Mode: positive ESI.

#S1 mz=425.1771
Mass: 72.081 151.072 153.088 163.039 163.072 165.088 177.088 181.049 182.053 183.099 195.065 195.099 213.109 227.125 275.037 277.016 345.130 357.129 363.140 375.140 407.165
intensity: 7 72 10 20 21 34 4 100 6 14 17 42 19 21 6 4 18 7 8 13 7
ann: - [C7H12NaO2+] [C7H14NaO2+] [C9H7O3+] [C8H12NaO2+] [C8H14NaO2+] [C9H14NaO2+] [C9H9O4+] - [C8H16NaO3+] [C10H11O4+] [C9H16NaO3+] [C9H18NaO4+] [C10H20NaO4+] [C8H12NaO9+] - - - [C17H24NaO7+ (loss of C2H6O2)] - -
Call: Tentative composition C19H30NaO9+. This ion alone may not settle the call. Confidence 0.62. Eluted at 218 s.

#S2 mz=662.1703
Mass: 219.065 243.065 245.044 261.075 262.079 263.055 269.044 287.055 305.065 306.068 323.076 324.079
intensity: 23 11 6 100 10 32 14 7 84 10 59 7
ann: [C12H11O4+] [C14H11O4+] [C13H9O5+] [C14H13O5+] - [C13H11O6+] [C15H9O5+] [C15H11O6+] [C15H13O7+] - [C15H15O8+] -
Call: Ion C30H32NO16+, likely [2M+NH4]+ of C15H14O8; structure open. This ion alone may not settle the call. Confidence 0.73. Eluted at 214 s.

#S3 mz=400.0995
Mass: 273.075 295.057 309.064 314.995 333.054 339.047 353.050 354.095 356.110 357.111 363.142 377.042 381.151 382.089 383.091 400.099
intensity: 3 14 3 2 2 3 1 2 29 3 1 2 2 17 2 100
ann: [C15H13O5+] [C15H12NaO5+] - - - [C16H12NaO7+ (loss of C2H7NO)] - [C17H17NNaO6+ (loss of CH2O2)] [C17H19NNaO6+ (loss of CO2)] - - - - [C18H17NNaO7+ (loss of H2O)] - [C18H19NNaO8+ (precursor)]
Call: Tentative composition C18H19NNaO8+. Confidence 0.57. Eluted at 216 s.

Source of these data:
Organism: Alternaria
Instrument: Q Exactive
Preparation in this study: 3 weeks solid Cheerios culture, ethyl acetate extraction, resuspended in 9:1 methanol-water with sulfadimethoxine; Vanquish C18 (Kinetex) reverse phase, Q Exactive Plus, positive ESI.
Time: 3 weeks
Method: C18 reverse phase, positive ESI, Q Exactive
Extract: ethyl acetate
Material: fungal culture extract
Title: Chemical and Genetic Fungal Diversity
